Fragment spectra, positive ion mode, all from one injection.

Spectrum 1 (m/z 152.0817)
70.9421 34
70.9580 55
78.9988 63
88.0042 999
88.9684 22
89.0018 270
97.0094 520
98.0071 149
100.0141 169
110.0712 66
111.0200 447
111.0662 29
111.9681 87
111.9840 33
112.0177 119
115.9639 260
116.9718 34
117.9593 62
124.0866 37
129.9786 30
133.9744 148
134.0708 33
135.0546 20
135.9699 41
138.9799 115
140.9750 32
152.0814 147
Ion formula probably C7H10N3O+. This spectrum alone may not be enough to confirm it. Some main peaks are unassigned, so the spectrum may be mixed. Elutes at 463 s.

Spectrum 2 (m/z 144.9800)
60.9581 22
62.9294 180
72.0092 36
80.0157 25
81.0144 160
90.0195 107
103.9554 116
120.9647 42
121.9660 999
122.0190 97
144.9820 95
Reads as inorganic or metal-containing ion. Elutes at 463 s.

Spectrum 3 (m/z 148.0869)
64.9274 9
65.0390 7 C5H5+
66.0340 6 C4H4N+
80.0496 10 C5H6N+
107.0600 45 C6H7N2+
108.0553 14 C5H6N3+
115.1501 6
121.0281 46
121.0761 29 C7H9N2+
122.0705 12 C6H8N3+
123.9641 39
124.9676 25
131.0600 9 C8H7N2+
148.0866 999 precursor
The ion is C8H10N3+. Elutes at 464 s.

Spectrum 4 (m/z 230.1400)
70.0990 48
100.0381 57
108.9258 49
123.0707 67
137.8642 61
148.0866 232 C8H10N3+
189.1130 105 C10H13N4+
230.1410 999 precursor
The ion is C12H16N5+. A better scan would help confirm this. Elutes at 466 s.

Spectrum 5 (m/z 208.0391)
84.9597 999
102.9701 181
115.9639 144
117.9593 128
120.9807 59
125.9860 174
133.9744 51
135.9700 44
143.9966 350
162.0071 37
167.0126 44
Probably not a sample metabolite as such: calcium adduct ion, CaC7H10N3O2+. Elutes at 467 s.

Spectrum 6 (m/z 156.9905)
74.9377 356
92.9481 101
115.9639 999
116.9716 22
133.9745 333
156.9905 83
Reads as inorganic or metal-containing ion. Elutes at 468 s.

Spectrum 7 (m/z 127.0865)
55.0547 24
56.9652 31
57.0702 35 C4H9+
58.0655 144 C3H8N+
59.0607 801 C2H7N2+
60.0447 41 C2H6NO+
64.9550 40
68.0497 50 C4H6N+
69.0337 295 C4H5O+
77.0420 28
82.0652 44 C5H8N+
83.0129 124
83.0851 33
84.0096 178
84.0447 36 C4H6NO+
84.0556 39
84.9597 259
85.0395 200 C3H5N2O+
85.0512 53
85.0760 537 C4H9N2+
86.0352 27
86.0600 162 C4H8NO+
86.9409 29
92.0179 52
93.8811 28
99.0916 46 C5H11N2+
102.9700 40
104.9514 36
109.0761 47 C6H9N2+
110.0601 90 C6H8NO+
127.0866 999 precursor
[M+H]+ of C6H10N2O; best candidate, uncertain: 2,4-dimethyl-4,5-dihydro-1H-pyrimidin-6-one, CC1=NC(C)CC(=O)N1. Elutes at 468 s.
Chance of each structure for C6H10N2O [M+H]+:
- 2,4-dimethyl-4,5-dihydro-1H-pyrimidin-6-one, CC1=NC(C)CC(=O)N1 63%
- 2-methyl-1,4,5,6-tetrahydro-1,3-diazepin-7-one, CC1=NCCCC(=O)N1 4%
- none of these 33%

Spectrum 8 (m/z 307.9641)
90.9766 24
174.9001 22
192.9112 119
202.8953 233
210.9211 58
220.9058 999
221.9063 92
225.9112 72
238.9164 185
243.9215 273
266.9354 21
Reads as inorganic or metal-containing ion. Elutes at 468 s.

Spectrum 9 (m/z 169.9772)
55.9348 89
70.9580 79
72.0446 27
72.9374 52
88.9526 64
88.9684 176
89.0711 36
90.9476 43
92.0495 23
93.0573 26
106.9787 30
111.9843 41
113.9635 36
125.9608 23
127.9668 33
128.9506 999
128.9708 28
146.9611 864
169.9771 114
Reads as inorganic or metal-containing ion. Elutes at 469 s.

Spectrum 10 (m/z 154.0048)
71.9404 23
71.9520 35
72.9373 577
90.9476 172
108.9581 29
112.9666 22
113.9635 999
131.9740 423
Reads as inorganic or metal-containing ion. Elutes at 469 s.

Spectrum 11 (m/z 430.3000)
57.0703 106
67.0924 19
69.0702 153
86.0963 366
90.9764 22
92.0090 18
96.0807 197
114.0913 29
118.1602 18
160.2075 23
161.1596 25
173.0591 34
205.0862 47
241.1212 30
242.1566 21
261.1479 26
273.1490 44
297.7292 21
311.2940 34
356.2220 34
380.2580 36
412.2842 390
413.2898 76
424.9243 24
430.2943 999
No formula scored well. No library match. Elutes at 469 s.

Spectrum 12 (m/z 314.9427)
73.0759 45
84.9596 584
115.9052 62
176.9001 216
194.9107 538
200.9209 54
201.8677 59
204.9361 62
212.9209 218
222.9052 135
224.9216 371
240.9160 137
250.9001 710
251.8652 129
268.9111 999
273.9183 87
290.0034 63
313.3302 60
Reads as inorganic or metal-containing ion. Elutes at 470 s.

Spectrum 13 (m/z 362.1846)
120.0005 28
227.7538 35
347.1613 999 C21H21N3O2+•
348.1653 168
362.1850 470 precursor
Ion formula probably C22H24N3O2+. A better scan would help confirm this. Elutes at 470 s.

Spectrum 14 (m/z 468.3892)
55.0402 31
57.0703 211 C4H9+
66.0597 31
71.0859 166 C5H11+
85.1012 180 C6H13+
89.0597 999
133.0856 420
177.1123 85
283.1744 53 C12H27O7+
344.8717 37
451.3598 68
452.3861 40
[M+NH4]+ of C24H50O7; a weak lead is Hexaethylene glycol monododecyl ether, CCCCCCCCCCCCOCCOCCOCCOCCOCCOCCO or something close to it. Class: Organooxygen compounds. Elutes at 472 s.
Chance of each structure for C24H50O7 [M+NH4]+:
- Hexaethylene glycol monododecyl ether, CCCCCCCCCCCCOCCOCCOCCOCCOCCOCCO 56%
- none of these 44%

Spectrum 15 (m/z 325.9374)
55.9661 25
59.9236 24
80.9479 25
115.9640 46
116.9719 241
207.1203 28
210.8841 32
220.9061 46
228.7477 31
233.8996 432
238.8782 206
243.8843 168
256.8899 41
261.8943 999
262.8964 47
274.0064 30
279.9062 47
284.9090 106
Reads as inorganic or metal-containing ion. Elutes at 474 s.

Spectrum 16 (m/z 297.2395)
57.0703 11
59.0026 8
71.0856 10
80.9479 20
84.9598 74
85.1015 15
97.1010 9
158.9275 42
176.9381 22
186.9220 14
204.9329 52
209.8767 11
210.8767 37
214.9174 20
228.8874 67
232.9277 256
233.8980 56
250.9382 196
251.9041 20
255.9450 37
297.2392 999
Reads as inorganic or metal-containing ion. Elutes at 474 s.

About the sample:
Source given for the study: food fermentation metagenome
Mass spectrometer: Q Exactive
Study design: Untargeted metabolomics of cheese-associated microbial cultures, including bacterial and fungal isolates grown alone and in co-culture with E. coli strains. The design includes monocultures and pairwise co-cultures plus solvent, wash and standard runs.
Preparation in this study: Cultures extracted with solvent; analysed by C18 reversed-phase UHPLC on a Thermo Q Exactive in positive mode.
Method: C18 RP-UHPLC positive, Q Exactive
Project: cheese cultures - Jan 2018
